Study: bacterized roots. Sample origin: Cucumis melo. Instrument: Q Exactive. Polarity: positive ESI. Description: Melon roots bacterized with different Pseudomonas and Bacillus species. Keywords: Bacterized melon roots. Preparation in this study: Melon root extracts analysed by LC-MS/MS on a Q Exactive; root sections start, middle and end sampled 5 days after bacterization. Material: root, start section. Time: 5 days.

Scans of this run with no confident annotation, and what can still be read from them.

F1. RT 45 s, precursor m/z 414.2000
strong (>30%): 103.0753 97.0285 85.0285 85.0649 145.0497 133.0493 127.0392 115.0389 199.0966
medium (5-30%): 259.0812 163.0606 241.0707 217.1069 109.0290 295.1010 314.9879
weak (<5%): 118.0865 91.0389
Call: Fragments with one fitting formula: 145.0497 C6H9O4+, 127.0392 C6H7O3+, 115.0389 C5H7O3+, 109.0290 C6H5O2+, 103.0753 C5H11O2+, 97.0285 C5H5O2+, 85.0649 C5H9O+, 85.0285 C4H5O2+. No confident formula. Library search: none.

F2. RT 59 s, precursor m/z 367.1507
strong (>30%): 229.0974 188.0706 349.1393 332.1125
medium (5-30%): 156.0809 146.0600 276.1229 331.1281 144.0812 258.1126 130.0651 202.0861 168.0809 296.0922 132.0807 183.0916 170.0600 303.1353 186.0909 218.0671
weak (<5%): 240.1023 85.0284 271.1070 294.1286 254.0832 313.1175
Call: [M+H]+ of C17H22N2O7; probably 1-beta-D-Glucopyranosyl-L-tryptophan, NC(Cc1cn(C2OC(CO)C(O)C(O)C2O)c2ccccc12)C(=O)O or a near isomer.
Fragment ions: 85.0284 C4H5O2+; 130.0651 C9H8N+; 132.0807 C9H10N+; 144.0812 C10H10N+; 146.0600 C9H8NO+; 156.0809 C11H10N+; 168.0809 C12H10N+ (C5H13NO7 lost); 170.0600 C11H8NO+ (C6H15NO6 lost); 183.0916 C12H11N2+ (C5H12O7 lost); 186.0909 C12H12NO+ (C5H11NO6 lost); 188.0706 C11H10NO2+ (C6H13NO5 lost); 202.0861 C12H12NO2+ (C5H11NO5 lost); 229.0974 C13H13N2O2+ (C4H10O5 lost); 240.1023 C15H14NO2+ (C2H9NO5 lost); 258.1126 C15H16NO3+ (C2H7NO4 lost); 271.1070 C15H15N2O3+ (C2H8O4 lost); 276.1229 C15H18NO4+ (C2H5NO3 lost); 296.0922 C17H14NO4+ (H9NO3 lost); 303.1353 C16H19N2O4+ (CH2O2 + H2O lost); 313.1175 C17H17N2O4+ (3 H2O lost); 331.1281 C17H19N2O5+ (2 H2O lost); 332.1125 C17H18NO6+ (H2O + NH3 lost); 349.1393 C17H21N2O6+ (H2O lost)
Structure candidates for C17H22N2O7 [M+H]+, most likely first: 30% Tryptophan 2-C-mannoside, NC(Cc1c(C2OC(CO)C(O)C(O)C2O)[nH]c2ccccc12)C(=O)O; 22% 1-beta-D-Glucopyranosyl-L-tryptophan, NC(Cc1cn(C2OC(CO)C(O)C(O)C2O)c2ccccc12)C(=O)O; 3% O=C(O)C1Cc2c([nH]c3ccccc23)C(C(O)C(O)C(O)C(O)CO)N1; 45% something else

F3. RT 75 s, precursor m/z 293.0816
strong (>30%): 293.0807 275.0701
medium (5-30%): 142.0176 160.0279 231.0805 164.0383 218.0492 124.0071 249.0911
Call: Probably not a sample metabolite as such: calcium adduct ion, CaC12H17N2O4+.

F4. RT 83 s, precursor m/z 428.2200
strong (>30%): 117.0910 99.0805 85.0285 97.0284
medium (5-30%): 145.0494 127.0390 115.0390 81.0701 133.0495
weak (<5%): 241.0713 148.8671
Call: Ranked ion formulas (unconfirmed): C21H35NO6P+ 0.52. Under C21H35NO6P+: fragments: 127.0390 C6H7O3+, 117.0910 C6H13O2+, 115.0390 C5H7O3+, 99.0805 C6H11O+, 97.0284 C5H5O2+, 85.0285 C4H5O2+, 81.0701 C6H9+. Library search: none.

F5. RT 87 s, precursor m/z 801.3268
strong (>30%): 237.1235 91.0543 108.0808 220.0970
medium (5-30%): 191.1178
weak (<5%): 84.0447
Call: Fragments with one fitting formula: 108.0808 C7H10N+, 91.0543 C7H7+. Commonly read as 91.0543 (benzyl or tropylium), though other structures fit. No confident formula. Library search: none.

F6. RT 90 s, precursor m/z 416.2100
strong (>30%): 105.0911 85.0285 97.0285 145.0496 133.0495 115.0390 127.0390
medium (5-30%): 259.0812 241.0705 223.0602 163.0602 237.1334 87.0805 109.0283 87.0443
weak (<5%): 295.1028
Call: Fragments with one fitting formula: 163.0602 C6H11O5+, 145.0496 C6H9O4+, 127.0390 C6H7O3+, 115.0390 C5H7O3+, 109.0283 C6H5O2+, 105.0911 C5H13O2+, 97.0285 C5H5O2+, 87.0805 C5H11O+, 87.0443 C4H7O2+, 85.0285 C4H5O2+. Ranked ion formulas (unconfirmed): C20H34NO6S+ 0.49. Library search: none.

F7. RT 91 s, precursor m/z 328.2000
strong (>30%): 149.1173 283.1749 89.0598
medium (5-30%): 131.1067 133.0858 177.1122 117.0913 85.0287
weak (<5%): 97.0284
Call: Fragments with one fitting formula: 149.1173 C7H17O3+, 133.0858 C6H13O3+, 131.1067 C7H15O2+, 117.0913 C6H13O2+, 89.0598 C4H9O2+, 85.0287 C4H5O2+. Commonly read as 133.0858 (polyethylene glycol unit), 89.0598 (polyethylene glycol unit), though other structures fit. No confident formula. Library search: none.

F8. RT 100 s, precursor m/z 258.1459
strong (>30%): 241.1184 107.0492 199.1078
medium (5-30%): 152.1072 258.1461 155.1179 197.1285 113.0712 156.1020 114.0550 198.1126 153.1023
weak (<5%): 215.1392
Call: Likely formula C11H19N3O4 ([M+H]+, ion C11H20N3O4+).
Fragment ions: 107.0492 C7H7O+ (C4H13N3O3 lost); 113.0712 C5H9N2O+ (C6H11NO3 lost); 114.0550 C5H8NO2+ (C6H12N2O2 lost); 152.1072 C9H14NO+ (C2H6N2O3 lost); 153.1023 C8H13N2O+ (C3H7NO3 lost); 155.1179 C8H15N2O+ (C3H5NO3 lost); 156.1020 C8H14NO2+ (C3H6N2O2 lost); 197.1285 C10H17N2O2+ (CH3NO2 lost); 198.1126 C10H16NO3+ (CH4N2O lost); 199.1078 C9H15N2O3+ (C2H5NO lost); 215.1392 C10H19N2O3+ (HNCO lost); 241.1184 C11H17N2O4+ (NH3 lost); 258.1461 C11H20N3O4+ precursor

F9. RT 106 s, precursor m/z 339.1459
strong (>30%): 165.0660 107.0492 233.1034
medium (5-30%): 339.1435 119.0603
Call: Ranked ion formulas (unconfirmed): C18H19N4O3+ 0.70. The first would be C18H18N4O3 as [M+H]+. Under C18H19N4O3+: fragment formulas: 233.1034 C11H13N4O2+, 165.0660 C8H9N2O2+, 119.0603 C7H7N2+, 107.0492 C7H7O+. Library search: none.

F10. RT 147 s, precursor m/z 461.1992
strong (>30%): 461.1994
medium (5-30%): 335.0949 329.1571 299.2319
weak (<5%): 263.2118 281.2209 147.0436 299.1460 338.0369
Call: Tentative composition C19H34NaO11+.
Fragment ions: 147.0436 C9H7O2+; 299.1460 C13H24NaO6+ (C6H10O5 lost); 329.1571 C14H26NaO7+ (C5H8O4 lost); 335.0949 C11H20NaO10+ (C8H14O lost); 461.1994 C19H34NaO11+ precursor

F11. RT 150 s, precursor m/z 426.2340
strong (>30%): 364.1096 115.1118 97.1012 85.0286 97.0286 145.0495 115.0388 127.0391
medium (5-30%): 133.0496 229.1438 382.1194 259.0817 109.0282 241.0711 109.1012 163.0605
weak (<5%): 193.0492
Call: Tentative composition C18H36NO10+.
Fragment ions: 85.0286 C4H5O2+; 97.0286 C5H5O2+; 97.1012 C7H13+; 109.0282 C6H5O2+; 109.1012 C8H13+; 115.0388 C5H7O3+; 115.1118 C7H15O+; 127.0391 C6H7O3+; 133.0496 C5H9O4+; 145.0495 C6H9O4+; 163.0605 C6H11O5+; 193.0492 C10H9O4+; 229.1438 C12H21O4+ (C6H15NO6 lost)

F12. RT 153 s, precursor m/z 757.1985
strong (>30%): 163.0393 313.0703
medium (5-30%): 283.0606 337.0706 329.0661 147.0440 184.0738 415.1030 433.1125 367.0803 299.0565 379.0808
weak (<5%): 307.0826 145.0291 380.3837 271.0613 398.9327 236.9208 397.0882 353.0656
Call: [M+H]+ of C36H36O18; a weak lead is O=C(C=Cc1ccc(O)c(O)c1)OCC1OC(OC2C(c3c(O)cc4oc(-c5ccc(O)cc5)cc(=O)c4c3O)OC(CO)C(O)C2O)C(O)C(O)C1O or something close to it. Likely class: Flavonoids.
Fragment ions: 145.0291 C9H5O2+; 147.0440 C9H7O2+; 163.0393 C9H7O3+; 184.0738 C9H12O4+•; 271.0613 C15H11O5+; 283.0606 C16H11O5+; 307.0826 C15H15O7+; 313.0703 C17H13O6+; 329.0661 C17H13O7+; 337.0706 C19H13O6+; 353.0656 C19H13O7+; 367.0803 C20H15O7+; 379.0808 C21H15O7+; 415.1030 C21H19O9+; 433.1125 C21H21O10+
Structure candidates for C36H36O18 [M+H]+, most likely first: 23% O=C(C=Cc1ccc(O)c(O)c1)OCC1OC(OC2C(c3c(O)cc4oc(-c5ccc(O)cc5)cc(=O)c4c3O)OC(CO)C(O)C2O)C(O)C(O)C1O; 8% Isovitexin 7-O-(6'''-caffeoyl)-glucopyranoside, O=C(C=Cc1ccc(O)c(O)c1)OCC1OC(Oc2cc3oc(-c4ccc(O)cc4)cc(=O)c3c(O)c2C2OC(CO)C(O)C(O)C2O)C(O)C(O)C1O; 69% something else

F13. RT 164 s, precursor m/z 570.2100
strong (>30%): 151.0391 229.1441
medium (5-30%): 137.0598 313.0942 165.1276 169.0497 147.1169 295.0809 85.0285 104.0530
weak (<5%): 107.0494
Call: Fragments with one fitting formula: 169.0497 C8H9O4+, 165.1276 C11H17O+, 147.1169 C11H15+, 85.0285 C4H5O2+. Ranked ion formulas (unconfirmed): C31H33NNaO8+ 0.09. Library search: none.

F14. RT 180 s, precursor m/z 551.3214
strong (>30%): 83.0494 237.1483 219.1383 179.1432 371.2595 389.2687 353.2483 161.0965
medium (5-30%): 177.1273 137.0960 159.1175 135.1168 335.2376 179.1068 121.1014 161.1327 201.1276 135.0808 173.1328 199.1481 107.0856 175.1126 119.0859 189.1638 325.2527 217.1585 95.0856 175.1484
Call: Mass differences fit C6H10O5 to 389.2687. Ranked ion formulas (unconfirmed): C30H47O9+ 0.84. Under C30H47O9+: main product ions: 389.2687 C24H37O4+, 371.2595 C24H35O3+, 353.2483 C24H33O2+, 325.2527 C23H33O+, 237.1483 C14H21O3+, 219.1383 C14H19O2+, 217.1585 C15H21O+, 201.1276 C14H17O+, 199.1481 C15H19+, 189.1638 C14H21+, 179.1432 C12H19O+, 179.1068 C11H15O2+, 177.1273 C12H17O+, 175.1484 C13H19+, 175.1126 C12H15O+, 173.1328 C13H17+, 161.1327 C12H17+, 161.0965 C11H13O+, 159.1175 C12H15+, 137.0960 C9H13O+, 135.1168 C10H15+, 135.0808 C9H11O+, 121.1014 C9H13+, 119.0859 C9H11+, 107.0856 C8H11+, 95.0856 C7H11+, 83.0494 C5H7O+. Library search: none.

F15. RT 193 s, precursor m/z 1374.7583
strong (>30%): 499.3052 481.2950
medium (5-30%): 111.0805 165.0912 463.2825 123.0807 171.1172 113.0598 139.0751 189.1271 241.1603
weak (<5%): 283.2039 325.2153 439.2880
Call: Likely formula C36H54O12 ([2M+NH4]+, ion C72H112NO24+). This ion alone may not settle the call.
Fragment ions: 111.0805 C7H11O+; 113.0598 C6H9O2+; 123.0807 C8H11O+; 139.0751 C8H11O2+; 165.0912 C10H13O2+; 171.1172 C13H15+; 189.1271 C13H17O+; 325.2153 C22H29O2+; 463.2825 C30H39O4+; 481.2950 C30H41O5+; 499.3052 C30H43O6+
